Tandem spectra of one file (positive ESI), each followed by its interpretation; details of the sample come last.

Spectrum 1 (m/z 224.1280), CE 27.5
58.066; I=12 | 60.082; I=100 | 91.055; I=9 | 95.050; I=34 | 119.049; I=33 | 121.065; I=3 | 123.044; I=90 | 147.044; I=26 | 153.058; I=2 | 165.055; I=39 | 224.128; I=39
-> Likely tyrosine betaine, C[N+](C)(C)C(Cc1ccc(O)cc1)C(=O)O (C12H18NO3, [M]+). Likely class: Carboxylic acids and derivatives. (p = 0.75).
Fragment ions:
  58.066 = C3H8N+
  60.082 = C3H10N+ protonated trimethylamine
  91.055 = C7H7+ benzyl/tropylium
  95.050 = C6H7O+
  119.049 = C8H7O+
  123.044 = C7H7O2+
  147.044 = C9H7O2+ (C3H11NO lost)
  165.055 = C9H9O3+ (C3H9N lost)
  224.128 = C12H18NO3+ precursor
Ranked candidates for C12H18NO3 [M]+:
  tyrosine betaine, C[N+](C)(C)C(Cc1ccc(O)cc1)C(=O)O (0.75)
  not listed (0.25)

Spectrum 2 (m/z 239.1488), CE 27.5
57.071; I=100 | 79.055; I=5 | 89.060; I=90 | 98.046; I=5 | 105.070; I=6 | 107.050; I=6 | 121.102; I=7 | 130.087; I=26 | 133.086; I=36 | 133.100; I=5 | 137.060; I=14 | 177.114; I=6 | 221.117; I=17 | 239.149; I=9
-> [M+H]+ of C10H22O6; best candidate, uncertain: pentaethylene glycol, OCCOCCOCCOCCOCCO. (p = 0.54).
Fragment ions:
  57.071 = C4H9+
  79.055 = C6H7+
  89.060 = C4H9O2+
  105.070 = C8H9+
  107.050 = C7H7O+
  121.102 = C9H13+
  133.086 = C6H13O3+
  137.060 = C8H9O2+
  239.149 = C10H23O6+ precursor
Ranked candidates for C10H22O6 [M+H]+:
  pentaethylene glycol, OCCOCCOCCOCCOCCO (0.54)
  not listed (0.46)

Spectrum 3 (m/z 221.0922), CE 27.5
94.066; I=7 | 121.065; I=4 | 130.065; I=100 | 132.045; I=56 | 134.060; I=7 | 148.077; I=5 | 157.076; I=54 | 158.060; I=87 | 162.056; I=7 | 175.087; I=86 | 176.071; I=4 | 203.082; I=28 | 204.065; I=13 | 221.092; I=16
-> [M+H]+ of C11H12N2O3; best candidate, uncertain: Oxindolylalanine, NC(CC1C(=O)Nc2ccccc21)C(=O)O. (p = 0.62).
Fragment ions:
  94.066 = C6H8N+
  121.065 = C8H9O+
  130.065 = C9H8N+ (C2H5NO3 lost)
  132.045 = C8H6NO+ (C3H7NO2 lost)
  134.060 = C8H8NO+ (C3H5NO2 lost)
  148.077 = C9H10NO+ (C2H3NO2 lost)
  157.076 = C10H9N2+ (CH2O2 + H2O lost)
  158.060 = C10H8NO+ (CH5NO2 lost)
  162.056 = C9H8NO2+ (C2H5NO lost)
  175.087 = C10H11N2O+ (CH2O2 lost)
  203.082 = C11H11N2O2+ (H2O lost)
  204.065 = C11H10NO3+ (NH3 lost)
  221.092 = C11H13N2O3+ precursor
Ranked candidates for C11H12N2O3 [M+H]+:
  Oxindolylalanine, NC(CC1C(=O)Nc2ccccc21)C(=O)O (0.62)
  O=C(O)C1CC2c3ccccc3NOC2N1 (0.04)
  2-(3-amino-2-oxo-3,4-dihydro-1H-quinolin-4-yl)acetic acid, NC1C(=O)Nc2ccccc2C1CC(=O)O (0.04)
  O=C(O)C1CC2(O)c3ccccc3NC2N1 (0.03)
  not listed (0.27)

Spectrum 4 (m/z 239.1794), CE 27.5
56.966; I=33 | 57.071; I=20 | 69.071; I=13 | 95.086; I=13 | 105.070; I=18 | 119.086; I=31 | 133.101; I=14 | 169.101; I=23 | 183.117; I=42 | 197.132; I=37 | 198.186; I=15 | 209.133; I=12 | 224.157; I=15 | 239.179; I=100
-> Best ion formula, uncertain: C18H23+. (p = 0.77).
Fragment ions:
  57.071 = C4H9+
  69.071 = C5H9+
  95.086 = C7H11+
  105.070 = C8H9+
  119.086 = C9H11+
  133.101 = C10H13+
  169.101 = C13H13+ (C5H10 lost)
  183.117 = C14H15+ (C4H8 lost)
  197.132 = C15H17+ (C3H6 lost)
  209.133 = C16H17+ (C2H6 lost)
  224.157 = C17H20+•
  239.179 = C18H23+ precursor

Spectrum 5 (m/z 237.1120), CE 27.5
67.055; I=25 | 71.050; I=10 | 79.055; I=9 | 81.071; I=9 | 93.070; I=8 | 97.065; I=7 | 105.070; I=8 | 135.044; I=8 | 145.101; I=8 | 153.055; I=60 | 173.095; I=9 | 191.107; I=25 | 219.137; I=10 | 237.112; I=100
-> C13H17O4+; most likely C13H16O4 as [M+H]+. No structure assigned. (p = 0.84).
Fragment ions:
  67.055 = C5H7+
  71.050 = C4H7O+
  79.055 = C6H7+
  81.071 = C6H9+
  93.070 = C7H9+
  97.065 = C6H9O+
  105.070 = C8H9+
  135.044 = C8H7O2+
  145.101 = C11H13+ (C2H4O4 lost)
  153.055 = C8H9O3+ (C5H8O lost)
  173.095 = C12H13O+ (CH2O2 + H2O lost)
  191.107 = C12H15O2+ (CH2O2 lost)
  237.112 = C13H17O4+ precursor

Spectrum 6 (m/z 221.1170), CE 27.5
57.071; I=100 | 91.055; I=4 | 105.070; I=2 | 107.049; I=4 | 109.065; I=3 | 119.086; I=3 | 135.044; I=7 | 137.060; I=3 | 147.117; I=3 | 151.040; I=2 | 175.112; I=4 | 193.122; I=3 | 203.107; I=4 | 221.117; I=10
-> C13H17O3+; most likely C13H16O3 as [M+H]+. No structure assigned. (p = 0.84).
Fragment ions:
  57.071 = C4H9+
  107.049 = C7H7O+
  135.044 = C8H7O2+ (C5H10O lost)
  221.117 = C13H17O3+ precursor

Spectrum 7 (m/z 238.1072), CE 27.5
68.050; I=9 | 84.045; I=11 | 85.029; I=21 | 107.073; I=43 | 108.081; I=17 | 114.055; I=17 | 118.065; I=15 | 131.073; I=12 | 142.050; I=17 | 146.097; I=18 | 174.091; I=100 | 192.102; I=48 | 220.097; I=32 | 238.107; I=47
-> [M+H]+ of C12H15NO4; a weak lead is 2-(4-methylanilino)pentanedioic acid, Cc1ccc(NC(CCC(=O)O)C(=O)O)cc1 or something close to it. Likely class: Carboxylic acids and derivatives. (p = 0.51).
Fragment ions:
  68.050 = C4H6N+
  84.045 = C4H6NO+
  85.029 = C4H5O2+
  107.073 = C7H9N+•
  108.081 = C7H10N+
  114.055 = C5H8NO2+
  118.065 = C8H8N+
  131.073 = C9H9N+•
  142.050 = C6H8NO3+ (C6H8O lost)
  146.097 = C10H12N+ (C2H4O4 lost)
  174.091 = C11H12NO+ (CH2O2 + H2O lost)
  192.102 = C11H14NO2+ (CH2O2 lost)
  220.097 = C12H14NO3+ (H2O lost)
  238.107 = C12H16NO4+ precursor
Ranked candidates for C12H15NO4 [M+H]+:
  2-(4-methylanilino)pentanedioic acid, Cc1ccc(NC(CCC(=O)O)C(=O)O)cc1 (0.35)
  not listed (0.65)

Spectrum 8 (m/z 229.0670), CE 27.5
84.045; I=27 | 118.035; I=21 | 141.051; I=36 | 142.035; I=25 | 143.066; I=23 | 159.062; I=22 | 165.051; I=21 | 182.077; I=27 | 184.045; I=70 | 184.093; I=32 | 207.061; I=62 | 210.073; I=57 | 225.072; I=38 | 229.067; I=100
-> Precursor loses CH3NO to 184.045, CH2O2 + H2O to 165.051, C3H2O3 to 143.066. No formula scored well. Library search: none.

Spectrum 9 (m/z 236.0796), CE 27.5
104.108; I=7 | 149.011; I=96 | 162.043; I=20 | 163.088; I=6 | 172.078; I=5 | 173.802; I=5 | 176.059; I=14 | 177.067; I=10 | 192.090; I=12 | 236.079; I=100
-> Precursor loses CO2 to 192.090, C2H4O2 to 176.059. No formula scored well. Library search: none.

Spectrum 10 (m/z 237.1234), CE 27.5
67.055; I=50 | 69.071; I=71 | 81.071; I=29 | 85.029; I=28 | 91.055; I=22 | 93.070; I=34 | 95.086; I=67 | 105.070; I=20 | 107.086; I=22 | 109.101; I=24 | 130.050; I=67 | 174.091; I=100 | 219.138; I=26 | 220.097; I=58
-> C12H17N2O3+; most likely C12H16N2O3 as [M+H]+. No structure assigned. (p = 0.84).
Fragment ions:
  67.055 = C5H7+
  69.071 = C5H9+
  81.071 = C6H9+
  85.029 = C4H5O2+
  91.055 = C7H7+
  93.070 = C7H9+
  95.086 = C7H11+
  105.070 = C8H9+
  107.086 = C8H11+
  109.101 = C8H13+
  130.050 = C5H8NO3+
  174.091 = C11H12NO+ (CH5NO2 lost)
  220.097 = C12H14NO3+ (NH3 lost)
Ranked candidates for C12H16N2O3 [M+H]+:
  5-amino-2-(4-methylanilino)-5-oxopentanoic acid, Cc1ccc(NC(CCC(N)=O)C(=O)O)cc1 (0.44)
  5-amino-2-(benzylamino)-5-oxopentanoic acid, NC(=O)CCC(NCc1ccccc1)C(=O)O (0.13)
  not listed (0.43)

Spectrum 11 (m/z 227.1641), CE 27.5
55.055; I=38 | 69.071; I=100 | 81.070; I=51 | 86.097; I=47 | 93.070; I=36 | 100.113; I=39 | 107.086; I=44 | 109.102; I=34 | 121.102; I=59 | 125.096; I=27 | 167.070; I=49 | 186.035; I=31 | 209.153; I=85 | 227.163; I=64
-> Precursor loses H2O to 209.153. Small ions: 125.096 C8H13O+, 121.102 C9H13+, 109.102 C8H13+, 107.086 C8H11+, 93.070 C7H9+, 81.070 C6H9+. No formula scored well. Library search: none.

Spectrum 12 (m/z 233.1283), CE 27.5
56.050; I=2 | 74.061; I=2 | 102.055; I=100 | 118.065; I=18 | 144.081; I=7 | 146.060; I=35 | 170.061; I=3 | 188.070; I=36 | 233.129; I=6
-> [M+H]+ of C13H16N2O2; best candidate, uncertain: 2-(dimethylamino)-3-(1H-indol-3-yl)propanoic acid, CN(C)C(Cc1c[nH]c2ccccc12)C(=O)O. Likely class: Indoles and derivatives. (p = 0.63).
Fragment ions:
  102.055 = C4H8NO2+
  118.065 = C8H8N+
  144.081 = C10H10N+ (C3H7NO2 lost)
  146.060 = C9H8NO+ (C4H9NO lost)
  188.070 = C11H10NO2+ (C2H7N lost)
  233.129 = C13H17N2O2+ precursor
Ranked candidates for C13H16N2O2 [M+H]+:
  2-(dimethylamino)-3-(1H-indol-3-yl)propanoic acid, CN(C)C(Cc1c[nH]c2ccccc12)C(=O)O (0.63)
  not listed (0.37)

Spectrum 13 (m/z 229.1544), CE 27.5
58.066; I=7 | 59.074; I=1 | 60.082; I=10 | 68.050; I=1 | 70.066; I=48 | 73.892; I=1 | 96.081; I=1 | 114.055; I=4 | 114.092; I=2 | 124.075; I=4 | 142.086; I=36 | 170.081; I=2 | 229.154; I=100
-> [M]+ of C11H21N2O3; best candidate, uncertain: Tmap, CC(C(=O)N1CCCC1C(=O)[O-])[N+](C)(C)C. Likely class: Carboxylic acids and derivatives. (p = 0.70).
Fragment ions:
  58.066 = C3H8N+
  60.082 = C3H10N+
  70.066 = C4H8N+
  114.055 = C5H8NO2+
  124.075 = C7H10NO+
  142.086 = C7H12NO2+ (C4H9NO lost)
  229.154 = C11H21N2O3+ precursor
Ranked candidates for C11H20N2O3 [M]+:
  Tmap, CC(C(=O)N1CCCC1C(=O)[O-])[N+](C)(C)C (0.70)
  not listed (0.30)

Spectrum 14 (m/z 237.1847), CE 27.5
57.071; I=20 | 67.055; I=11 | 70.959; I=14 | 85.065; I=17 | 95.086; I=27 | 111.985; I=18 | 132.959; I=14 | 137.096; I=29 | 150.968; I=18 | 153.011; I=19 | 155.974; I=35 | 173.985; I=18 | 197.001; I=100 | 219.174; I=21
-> C15H25O2+; most likely C15H24O2 as [M+H]+. No structure assigned. Much of the strong signal is not assigned to this ion.

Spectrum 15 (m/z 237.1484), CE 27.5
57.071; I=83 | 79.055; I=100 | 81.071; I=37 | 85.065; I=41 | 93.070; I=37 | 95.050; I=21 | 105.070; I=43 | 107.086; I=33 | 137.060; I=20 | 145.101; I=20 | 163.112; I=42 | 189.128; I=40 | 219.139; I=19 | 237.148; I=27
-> C14H21O3+; most likely C14H20O3 as [M+H]+. No structure assigned. (p = 0.84).
Fragment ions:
  57.071 = C4H9+
  79.055 = C6H7+
  81.071 = C6H9+
  85.065 = C5H9O+
  93.070 = C7H9+
  95.050 = C6H7O+
  105.070 = C8H9+
  107.086 = C8H11+
  137.060 = C8H9O2+
  145.101 = C11H13+ (C3H8O3 lost)
  163.112 = C11H15O+ (C3H6O2 lost)
  189.128 = C13H17O+ (CH4O2 lost)
  219.139 = C14H19O2+ (H2O lost)
  237.148 = C14H21O3+ precursor

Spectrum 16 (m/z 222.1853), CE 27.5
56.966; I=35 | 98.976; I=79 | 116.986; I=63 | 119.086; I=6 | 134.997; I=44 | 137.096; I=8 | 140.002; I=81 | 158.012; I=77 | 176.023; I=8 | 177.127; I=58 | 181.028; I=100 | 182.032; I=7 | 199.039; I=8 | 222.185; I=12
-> Best ion formula, uncertain: C14H24NO+. Much of the strong signal is not assigned to this ion.

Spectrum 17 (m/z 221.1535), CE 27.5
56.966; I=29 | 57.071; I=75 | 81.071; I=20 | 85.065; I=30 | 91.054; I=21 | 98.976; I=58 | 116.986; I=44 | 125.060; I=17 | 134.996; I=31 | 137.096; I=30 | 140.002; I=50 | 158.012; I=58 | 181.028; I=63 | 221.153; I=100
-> Best ion formula, uncertain: C14H21O2+. (p = 0.76).
Fragment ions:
  57.071 = C4H9+
  81.071 = C6H9+
  85.065 = C5H9O+
  91.054 = C7H7+
  125.060 = C7H9O2+ (C7H12 lost)
  137.096 = C9H13O+ (C5H8O lost)
  221.153 = C14H21O2+ precursor

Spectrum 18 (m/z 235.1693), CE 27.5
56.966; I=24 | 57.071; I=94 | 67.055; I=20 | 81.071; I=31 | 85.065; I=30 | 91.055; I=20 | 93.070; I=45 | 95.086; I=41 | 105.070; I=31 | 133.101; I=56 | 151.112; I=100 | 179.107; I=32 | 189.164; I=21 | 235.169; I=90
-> C15H23O2+; most likely C15H22O2 as [M+H]+. No structure assigned. (p = 0.72).
Fragment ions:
  57.071 = C4H9+
  67.055 = C5H7+
  81.071 = C6H9+
  85.065 = C5H9O+
  91.055 = C7H7+
  93.070 = C7H9+
  95.086 = C7H11+
  105.070 = C8H9+
  133.101 = C10H13+
  151.112 = C10H15O+ (C5H8O lost)
  179.107 = C11H15O2+ (C4H8 lost)
  189.164 = C14H21+ (CH2O2 lost)
  235.169 = C15H23O2+ precursor

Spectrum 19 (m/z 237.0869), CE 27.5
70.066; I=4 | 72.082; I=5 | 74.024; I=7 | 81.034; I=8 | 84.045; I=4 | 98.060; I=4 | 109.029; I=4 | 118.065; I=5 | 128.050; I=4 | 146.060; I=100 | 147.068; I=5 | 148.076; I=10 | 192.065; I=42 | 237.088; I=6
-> Likely Formylkynurenine, NC(CC(=O)c1ccccc1NC=O)C(=O)O (C11H12N2O4, [M+H]+). (p = 0.78).
Fragment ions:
  74.024 = C2H4NO2+
  81.034 = C5H5O+
  84.045 = C4H6NO+
  98.060 = C5H8NO+
  109.029 = C6H5O2+
  118.065 = C8H8N+
  128.050 = C9H6N+
  146.060 = C9H8NO+ (C2H5NO3 lost)
  148.076 = C9H10NO+ (C2H3NO3 lost)
  192.065 = C10H10NO3+ (CH3NO lost)
  237.088 = C11H13N2O4+ precursor
Ranked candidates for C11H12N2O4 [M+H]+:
  Formylkynurenine, NC(CC(=O)c1ccccc1NC=O)C(=O)O (0.78)
  not listed (0.22)

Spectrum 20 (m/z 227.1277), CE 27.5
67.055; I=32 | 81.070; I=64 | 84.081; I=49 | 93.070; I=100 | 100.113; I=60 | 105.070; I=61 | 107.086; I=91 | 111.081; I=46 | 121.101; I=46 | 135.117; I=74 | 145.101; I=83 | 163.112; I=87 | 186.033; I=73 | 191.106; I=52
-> Precursor loses 2 H2O to 191.106, CH2O2 + H2O to 163.112, C6H10O4 to 81.070. Small ions: 163.112 C11H15O+, 135.117 C10H15+, 121.101 C9H13+, 111.081 C7H11O+, 107.086 C8H11+, 105.070 C8H9+, 93.070 C7H9+, 84.081 C5H10N+, 81.070 C6H9+, 67.055 C5H7+. Often a marker: 84.081 (lysine or pipecolate immonium); isomers are possible. No formula scored well. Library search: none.

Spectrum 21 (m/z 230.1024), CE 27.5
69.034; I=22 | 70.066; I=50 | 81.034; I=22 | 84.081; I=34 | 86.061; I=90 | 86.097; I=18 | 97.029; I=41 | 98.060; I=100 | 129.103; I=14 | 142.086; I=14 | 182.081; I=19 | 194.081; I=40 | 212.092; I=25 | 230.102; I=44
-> Best ion formula, uncertain: C10H16NO5+. (p = 0.74).
Fragment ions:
  69.034 = C4H5O+
  70.066 = C4H8N+
  81.034 = C5H5O+
  84.081 = C5H10N+
  86.061 = C4H8NO+
  86.097 = C5H12N+
  97.029 = C5H5O2+
  98.060 = C5H8NO+
  142.086 = C7H12NO2+ (C3H4O3 lost)
  182.081 = C9H12NO3+ (CH4O2 lost)
  194.081 = C10H12NO3+ (2 H2O lost)
  212.092 = C10H14NO4+ (H2O lost)
  230.102 = C10H16NO5+ precursor

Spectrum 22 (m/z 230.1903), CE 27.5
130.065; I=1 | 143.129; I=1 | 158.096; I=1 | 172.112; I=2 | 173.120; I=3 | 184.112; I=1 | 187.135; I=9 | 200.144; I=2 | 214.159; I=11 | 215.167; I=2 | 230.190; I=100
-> C16H24N+; most likely C16H23N as [M+H]+. No structure assigned. (p = 0.81).
Fragment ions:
  130.065 = C9H8N+
  158.096 = C11H12N+ (C5H12 lost)
  172.112 = C12H14N+ (C4H10 lost)
  173.120 = C12H15N+•
  187.135 = C13H17N+•
  200.144 = C14H18N+ (C2H6 lost)
  214.159 = C15H20N+ (CH4 lost)
  215.167 = C15H21N+•
  230.190 = C16H24N+ precursor

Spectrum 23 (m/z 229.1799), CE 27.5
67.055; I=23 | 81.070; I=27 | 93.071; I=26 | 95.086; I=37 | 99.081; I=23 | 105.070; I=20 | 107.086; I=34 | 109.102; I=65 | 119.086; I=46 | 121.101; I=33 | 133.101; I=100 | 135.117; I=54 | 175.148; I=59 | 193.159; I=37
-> Precursor loses 2 H2O to 193.159, 3 H2O to 175.148. Small ions: 109.102 C8H13+, 99.081 C6H11O+, 95.086 C7H11+, 81.070 C6H9+. No formula scored well. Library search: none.

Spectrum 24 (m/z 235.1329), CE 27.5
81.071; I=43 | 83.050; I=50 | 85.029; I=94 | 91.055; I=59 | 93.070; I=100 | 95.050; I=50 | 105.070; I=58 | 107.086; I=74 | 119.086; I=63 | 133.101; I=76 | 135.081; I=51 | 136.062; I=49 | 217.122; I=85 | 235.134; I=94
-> Precursor loses H2O to 217.122. Small ions: 135.081 C9H11O+, 133.101 C10H13+, 119.086 C9H11+, 107.086 C8H11+, 105.070 C8H9+, 93.070 C7H9+, 91.055 C7H7+, 85.029 C4H5O2+. Often a marker: 91.055 (benzyl or tropylium); isomers are possible. No formula scored well. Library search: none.

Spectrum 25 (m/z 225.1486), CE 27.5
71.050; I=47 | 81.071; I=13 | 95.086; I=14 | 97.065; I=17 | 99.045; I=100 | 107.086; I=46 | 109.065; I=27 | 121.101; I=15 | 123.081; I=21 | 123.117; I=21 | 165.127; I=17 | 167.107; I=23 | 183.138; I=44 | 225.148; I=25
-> C13H21O3+; most likely C13H20O3 as [M+H]+. No structure assigned. (p = 0.83).
Fragment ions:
  71.050 = C4H7O+
  81.071 = C6H9+
  95.086 = C7H11+
  97.065 = C6H9O+
  99.045 = C5H7O2+
  107.086 = C8H11+
  109.065 = C7H9O+
  121.101 = C9H13+
  123.081 = C8H11O+
  123.117 = C9H15+
  165.127 = C11H17O+ (C2H4O2 lost)
  167.107 = C10H15O2+ (C3H6O lost)
  183.138 = C11H19O2+ (C2H2O lost)
  225.148 = C13H21O3+ precursor

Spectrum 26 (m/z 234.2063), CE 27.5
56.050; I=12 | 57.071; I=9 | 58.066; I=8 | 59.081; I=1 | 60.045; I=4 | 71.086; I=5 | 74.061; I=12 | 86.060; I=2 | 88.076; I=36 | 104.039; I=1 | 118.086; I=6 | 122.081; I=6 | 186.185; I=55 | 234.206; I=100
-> [M+H]+ of C12H27NO3; best candidate, uncertain: N,N-bis(2-hydroxyethyl)octan-1-amine oxide, CCCCCCCC[N+]([O-])(CCO)CCO. Likely class: Organonitrogen compounds. (p = 0.53).
Fragment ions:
  56.050 = C3H6N+
  57.071 = C4H9+
  58.066 = C3H8N+
  60.045 = C2H6NO+
  71.086 = C5H11+
  74.061 = C3H8NO+
  88.076 = C4H10NO+
  118.086 = C5H12NO2+
  122.081 = C4H12NO3+
  186.185 = C11H24NO+ (CH4O2 lost)
  234.206 = C12H28NO3+ precursor
Ranked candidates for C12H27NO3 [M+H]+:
  N,N-bis(2-hydroxyethyl)octan-1-amine oxide, CCCCCCCC[N+]([O-])(CCO)CCO (0.53)
  CCCCC(CC)C[N+]([O-])(CCO)CCO (in silico) (0.03)
  not listed (0.44)

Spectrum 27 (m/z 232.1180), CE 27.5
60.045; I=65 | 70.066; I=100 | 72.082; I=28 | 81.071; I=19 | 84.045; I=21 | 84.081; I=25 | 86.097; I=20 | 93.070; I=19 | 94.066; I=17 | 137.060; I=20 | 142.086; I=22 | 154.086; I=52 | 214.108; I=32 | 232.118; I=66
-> C10H18NO5+; most likely C10H17NO5 as [M+H]+. No structure assigned. (p = 0.84).
Fragment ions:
  60.045 = C2H6NO+
  70.066 = C4H8N+
  72.082 = C4H10N+
  81.071 = C6H9+
  84.045 = C4H6NO+
  84.081 = C5H10N+
  86.097 = C5H12N+
  93.070 = C7H9+
  94.066 = C6H8N+
  137.060 = C8H9O2+ (C2H9NO3 lost)
  142.086 = C7H12NO2+ (C3H6O3 lost)
  154.086 = C8H12NO2+ (C2H6O3 lost)
  214.108 = C10H16NO4+ (H2O lost)
  232.118 = C10H18NO5+ precursor

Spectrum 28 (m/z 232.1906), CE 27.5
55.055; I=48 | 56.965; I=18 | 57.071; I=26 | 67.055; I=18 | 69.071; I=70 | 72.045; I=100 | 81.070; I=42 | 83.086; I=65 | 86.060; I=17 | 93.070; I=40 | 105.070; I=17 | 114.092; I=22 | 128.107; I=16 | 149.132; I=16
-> C12H26NO3+; most likely C12H25NO3 as [M+H]+. No structure assigned. (p = 0.78).
Fragment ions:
  55.055 = C4H7+
  57.071 = C4H9+
  67.055 = C5H7+
  69.071 = C5H9+
  72.045 = C3H6NO+
  81.070 = C6H9+
  83.086 = C6H11+
  86.060 = C4H8NO+
  93.070 = C7H9+
  105.070 = C8H9+
  114.092 = C6H12NO+
  128.107 = C7H14NO+
  149.132 = C11H17+ (CH9NO3 lost)

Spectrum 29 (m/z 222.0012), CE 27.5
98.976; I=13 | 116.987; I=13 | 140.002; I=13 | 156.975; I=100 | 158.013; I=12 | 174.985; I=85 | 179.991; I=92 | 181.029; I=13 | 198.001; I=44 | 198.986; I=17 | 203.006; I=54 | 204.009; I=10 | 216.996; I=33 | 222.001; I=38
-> Likely inorganic or metal-containing ion. (p = 0.80).

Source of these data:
Species named by the depositors: Ginkgo biloba
MS platform: Q Exactive
Data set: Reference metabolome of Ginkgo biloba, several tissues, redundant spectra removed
